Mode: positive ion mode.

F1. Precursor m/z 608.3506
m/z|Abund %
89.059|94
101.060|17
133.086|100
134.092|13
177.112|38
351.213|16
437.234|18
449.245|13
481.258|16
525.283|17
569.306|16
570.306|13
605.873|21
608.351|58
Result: Fragments with one fitting formula: 133.086 C6H13O3+, 89.059 C4H9O2+. Often a marker: 133.086 (polyethylene glycol unit), 89.059 (polyethylene glycol unit); isomers are possible. It comes off at 201 s.

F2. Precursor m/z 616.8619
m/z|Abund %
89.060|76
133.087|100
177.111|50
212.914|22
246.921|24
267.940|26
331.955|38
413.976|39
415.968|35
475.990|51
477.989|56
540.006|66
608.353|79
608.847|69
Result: Reads as inorganic or metal-containing ion. A better scan would help confirm this. Estimated probability 0.78. It comes off at 201 s.

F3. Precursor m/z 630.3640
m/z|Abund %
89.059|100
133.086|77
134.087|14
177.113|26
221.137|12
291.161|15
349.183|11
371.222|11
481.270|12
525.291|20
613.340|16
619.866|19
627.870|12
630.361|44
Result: Fragments with one fitting formula: 133.086 C6H13O3+, 89.059 C4H9O2+. Often a marker: 133.086 (polyethylene glycol unit), 89.059 (polyethylene glycol unit); isomers are possible. It comes off at 202 s.

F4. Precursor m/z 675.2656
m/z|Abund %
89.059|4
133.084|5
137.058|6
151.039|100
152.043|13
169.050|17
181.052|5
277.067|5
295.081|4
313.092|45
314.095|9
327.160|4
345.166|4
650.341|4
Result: Assigned ions: 313.092 C14H17O8+, 169.050 C8H9O4+, 151.039 C8H7O3+. [M+H]+ of C34H42O14; a weak lead is COc1cc(CC(CO)C(CO)Cc2ccc(OC3OC(COC(=O)c4ccc(O)c(OC)c4)C(O)C(O)C3O)c(OC)c2)ccc1O or something close to it. Estimated probability 0.52. It comes off at 202 s.
Possible structures for C34H42O14 [M+H]+ (probability): COc1cc(CC(CO)C(CO)Cc2ccc(OC3OC(COC(=O)c4ccc(O)c(OC)c4)C(O)C(O)C3O)c(OC)c2)ccc1O 41%; something else 59%

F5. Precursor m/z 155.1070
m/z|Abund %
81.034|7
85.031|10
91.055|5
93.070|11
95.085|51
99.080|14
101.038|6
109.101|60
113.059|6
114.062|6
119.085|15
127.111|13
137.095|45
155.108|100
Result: Neutral losses: 2 H2O to 119.085, C3H6 to 113.059, CH2O2 to 109.101, C2H4O2 to 95.085. C9H15O2+; most likely C9H14O2 as [M+H]+. No structure assigned. Likely class: Lactones. A better scan would help confirm this. Estimated probability 0.92. It comes off at 202 s.
Possible structures for C9H14O2 [M+H]+ (probability): Octahydrocoumarin, trans-(-)-, O=C1CCC2CCCCC2O1 30%; 5-pent-1-enyloxolan-2-one, CCCC=CC1CCC(=O)O1 16%; 5-(3-methylbut-1-enyl)oxolan-2-one, CC(C)C=CC1CCC(=O)O1 4%; 5-(2,2-dimethylcyclopropyl)oxolan-2-one, CC1(C)CC1C1CCC(=O)O1 3%; something else 47%

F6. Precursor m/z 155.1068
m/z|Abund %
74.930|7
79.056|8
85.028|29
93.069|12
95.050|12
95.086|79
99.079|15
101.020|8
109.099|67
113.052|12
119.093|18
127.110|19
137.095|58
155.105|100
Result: Neutral losses: H2O to 137.095, C2H4O2 to 95.086. C9H15O2+; most likely C9H14O2 as [M+H]+. No structure assigned. A better scan would help confirm this. Estimated probability 0.92. It comes off at 204 s.

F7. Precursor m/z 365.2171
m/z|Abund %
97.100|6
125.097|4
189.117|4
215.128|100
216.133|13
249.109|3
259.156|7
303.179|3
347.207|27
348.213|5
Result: Neutral losses: H2O to 347.207. Ion formula probably C17H33O8+. Another ion of the same compound would help confirm this. Estimated probability 0.69. It comes off at 205 s.

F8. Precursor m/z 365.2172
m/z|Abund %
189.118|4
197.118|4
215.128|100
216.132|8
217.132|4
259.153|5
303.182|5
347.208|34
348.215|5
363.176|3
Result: Ion formula probably C17H33O8+. Another ion of the same compound would help confirm this. Estimated probability 0.51. It comes off at 205 s.

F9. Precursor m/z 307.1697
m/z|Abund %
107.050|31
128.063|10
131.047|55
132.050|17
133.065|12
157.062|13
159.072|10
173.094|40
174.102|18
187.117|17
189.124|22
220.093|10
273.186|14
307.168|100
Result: Composition C21H23O2+; not identified further. Possibly formed in the source. Much of the strong signal is not assigned to this ion. It comes off at 207 s.

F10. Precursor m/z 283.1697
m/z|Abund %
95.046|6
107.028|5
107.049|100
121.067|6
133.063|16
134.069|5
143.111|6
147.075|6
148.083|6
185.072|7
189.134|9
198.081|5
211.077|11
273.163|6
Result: Ion formula probably C19H23O2+. Estimated probability 0.53. It comes off at 208 s.

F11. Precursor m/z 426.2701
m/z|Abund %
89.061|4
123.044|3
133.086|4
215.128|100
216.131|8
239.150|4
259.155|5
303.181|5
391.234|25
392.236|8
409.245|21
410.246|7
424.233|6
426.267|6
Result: Neutral losses: H2O + NH3 to 391.234. C19H40NO9+; most likely C19H36O9 as [M+NH4]+. No structure assigned. A better scan would help confirm this. Estimated probability 0.83. It comes off at 210 s.
Possible structures for C19H36O9 [M+NH4]+ (probability): O=C(O)CCCCCCCC(=O)OCCOCCOCCOCCOCCO (in silico) 16%; something else 84%

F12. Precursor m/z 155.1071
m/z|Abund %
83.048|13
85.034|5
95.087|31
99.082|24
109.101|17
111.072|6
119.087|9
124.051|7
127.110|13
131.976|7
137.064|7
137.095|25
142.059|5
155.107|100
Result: Neutral losses: H2O to 137.095, 2 H2O to 119.087, CH2O2 to 109.101, C2H4O2 to 95.087. Peaks explained: 137.095 C9H13O+, 109.101 C8H13+, 83.048 C5H7O+. Composition C9H15O2+; not identified further. It comes off at 212 s.

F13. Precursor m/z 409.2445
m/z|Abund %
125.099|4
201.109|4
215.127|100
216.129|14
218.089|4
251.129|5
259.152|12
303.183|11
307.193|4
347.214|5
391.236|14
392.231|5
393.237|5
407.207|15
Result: Ion formula probably C19H37O9+. A better scan would help confirm this. Estimated probability 0.59. It comes off at 212 s.
Possible structures for C19H36O9 [M+H]+ (probability): C#CCOCCOCCOCCOCCOCCOCCOCCOCCO 21%; something else 79%

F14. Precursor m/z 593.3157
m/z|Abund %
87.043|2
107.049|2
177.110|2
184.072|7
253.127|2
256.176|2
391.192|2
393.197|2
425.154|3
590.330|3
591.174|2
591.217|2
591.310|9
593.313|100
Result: Fragments with one fitting formula: 107.049 C7H7O+. It comes off at 213 s.

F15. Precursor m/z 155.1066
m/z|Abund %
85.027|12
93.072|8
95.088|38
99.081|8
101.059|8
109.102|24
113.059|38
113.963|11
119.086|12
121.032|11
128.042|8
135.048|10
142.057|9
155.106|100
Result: Neutral losses: 2 H2O to 119.086, C3H6 to 113.059. Ion formula probably C9H15O2+. It comes off at 213 s.

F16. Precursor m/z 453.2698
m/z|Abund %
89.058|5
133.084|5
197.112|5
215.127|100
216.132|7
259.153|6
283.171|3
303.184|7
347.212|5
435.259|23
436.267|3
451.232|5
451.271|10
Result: Neutral losses: H2O to 435.259. C21H41O10+; most likely C21H40O10 as [M+H]+. No structure assigned. A better scan would help confirm this. Estimated probability 0.79. It comes off at 214 s.
Possible structures for C21H40O10 [M+H]+ (probability): O=C(O)CCCCCCCC(=O)OCCOCCOCCOCCOCCOCCO (in silico) 15%; something else 85%

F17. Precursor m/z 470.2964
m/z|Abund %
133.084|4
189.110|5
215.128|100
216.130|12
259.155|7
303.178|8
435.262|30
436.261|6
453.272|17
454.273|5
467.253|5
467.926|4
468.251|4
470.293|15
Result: C21H44NO10+; most likely C21H40O10 as [M+NH4]+. No structure assigned. A better scan would help confirm this. Estimated probability 0.90. It comes off at 214 s.
Possible structures for C21H40O10 [M+NH4]+ (probability): O=C(O)CCCCCCCC(=O)OCCOCCOCCOCCOCCOCCO (in silico) 19%; something else 81%

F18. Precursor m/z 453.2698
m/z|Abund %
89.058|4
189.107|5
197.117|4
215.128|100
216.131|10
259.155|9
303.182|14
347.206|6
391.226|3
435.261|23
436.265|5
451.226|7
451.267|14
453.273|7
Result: Ion formula probably C21H41O10+. A better scan would help confirm this. It comes off at 215 s.

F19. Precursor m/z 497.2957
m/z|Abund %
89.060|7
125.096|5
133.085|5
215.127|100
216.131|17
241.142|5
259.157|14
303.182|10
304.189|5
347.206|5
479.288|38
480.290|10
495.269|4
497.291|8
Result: C23H45O11+; most likely C23H44O11 as [M+H]+. No structure assigned. A better scan would help confirm this. Estimated probability 0.80. It comes off at 217 s.
Possible structures for C23H44O11 [M+H]+ (probability): O=C(CCCCCCCC(=O)OCCOCCOCCOCCO)OCCOCCOCCO (in silico) 6%; O=C(O)CCCCCCCC(=O)OCCOCCOCCOCCOCCOCCOCCO (in silico) 4%; something else 90%

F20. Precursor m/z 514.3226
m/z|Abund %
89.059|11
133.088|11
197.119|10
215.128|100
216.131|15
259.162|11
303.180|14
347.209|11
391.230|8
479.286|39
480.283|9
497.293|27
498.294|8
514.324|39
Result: Neutral losses: H2O + NH3 to 479.286. C23H48NO11+; most likely C23H44O11 as [M+NH4]+. No structure assigned. Estimated probability 0.90. It comes off at 217 s.
Possible structures for C23H44O11 [M+NH4]+ (probability): O=C(O)CCCCCCCC(=O)OCCOCCOCCOCCOCCOCCOCCO (in silico) 20%; something else 80%

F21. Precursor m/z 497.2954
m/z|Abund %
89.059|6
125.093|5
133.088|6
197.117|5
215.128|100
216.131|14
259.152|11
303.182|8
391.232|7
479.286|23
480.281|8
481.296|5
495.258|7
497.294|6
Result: C23H45O11+; most likely C23H44O11 as [M+H]+. No structure assigned. A better scan would help confirm this. Estimated probability 0.80. It comes off at 218 s.
Possible structures for C23H44O11 [M+H]+ (probability): O=C(CCCCCCCC(=O)OCCOCCOCCOCCO)OCCOCCOCCO (in silico) 6%; O=C(O)CCCCCCCC(=O)OCCOCCOCCOCCOCCOCCOCCO (in silico) 4%; something else 90%

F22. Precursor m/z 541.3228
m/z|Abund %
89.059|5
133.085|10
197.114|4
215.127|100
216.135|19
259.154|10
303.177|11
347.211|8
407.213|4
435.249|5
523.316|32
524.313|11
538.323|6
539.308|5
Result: Ion formula probably C25H49O12+. A better scan would help confirm this. Estimated probability 0.69. It comes off at 221 s.
Possible structures for C25H48O12 [M+H]+ (probability): O=C(O)CCCCCCCC(=O)OCCOCCOCCOCCOCCOCCOCCOCCO (in silico) 11%; something else 89%

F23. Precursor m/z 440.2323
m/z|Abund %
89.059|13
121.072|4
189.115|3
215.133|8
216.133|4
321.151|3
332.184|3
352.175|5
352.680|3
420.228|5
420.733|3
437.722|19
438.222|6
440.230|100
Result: Fragments with one fitting formula: 89.059 C4H9O2+. Often a marker: 89.059 (polyethylene glycol unit); isomers are possible. It comes off at 226 s.

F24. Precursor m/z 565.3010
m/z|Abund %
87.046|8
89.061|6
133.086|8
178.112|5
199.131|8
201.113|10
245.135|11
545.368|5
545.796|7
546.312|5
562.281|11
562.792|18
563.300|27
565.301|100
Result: Fragments with one fitting formula: 133.086 C6H13O3+. Often a marker: 133.086 (polyethylene glycol unit); isomers are possible. It comes off at 226 s.

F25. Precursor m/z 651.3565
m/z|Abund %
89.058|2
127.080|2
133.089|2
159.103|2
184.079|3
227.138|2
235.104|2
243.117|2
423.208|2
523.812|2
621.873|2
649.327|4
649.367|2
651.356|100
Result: Composition C29H56NaO14+; not identified further. Another ion of the same compound would help confirm this. It comes off at 227 s.

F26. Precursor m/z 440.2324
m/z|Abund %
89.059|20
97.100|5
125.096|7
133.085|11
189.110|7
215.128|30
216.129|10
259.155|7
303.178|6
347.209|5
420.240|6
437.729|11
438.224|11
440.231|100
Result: Fragments with one fitting formula: 125.096 C8H13O+, 89.059 C4H9O2+. Often a marker: 89.059 (polyethylene glycol unit); isomers are possible. It comes off at 227 s.

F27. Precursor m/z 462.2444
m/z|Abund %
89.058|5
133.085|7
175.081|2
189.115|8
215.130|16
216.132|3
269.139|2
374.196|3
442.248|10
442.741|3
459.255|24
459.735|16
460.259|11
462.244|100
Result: Fragments with one fitting formula: 133.085 C6H13O3+. Often a marker: 133.085 (polyethylene glycol unit); isomers are possible. It comes off at 228 s.

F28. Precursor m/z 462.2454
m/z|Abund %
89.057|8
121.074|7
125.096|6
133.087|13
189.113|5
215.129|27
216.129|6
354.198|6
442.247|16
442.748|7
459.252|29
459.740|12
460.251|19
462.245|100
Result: Fragments with one fitting formula: 125.096 C8H13O+. It comes off at 229 s.

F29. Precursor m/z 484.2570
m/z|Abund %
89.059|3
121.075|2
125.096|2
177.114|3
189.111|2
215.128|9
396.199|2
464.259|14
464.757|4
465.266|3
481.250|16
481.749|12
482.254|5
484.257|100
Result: Fragments with one fitting formula: 125.096 C8H13O+, 89.059 C4H9O2+. Often a marker: 89.059 (polyethylene glycol unit); isomers are possible. It comes off at 230 s.
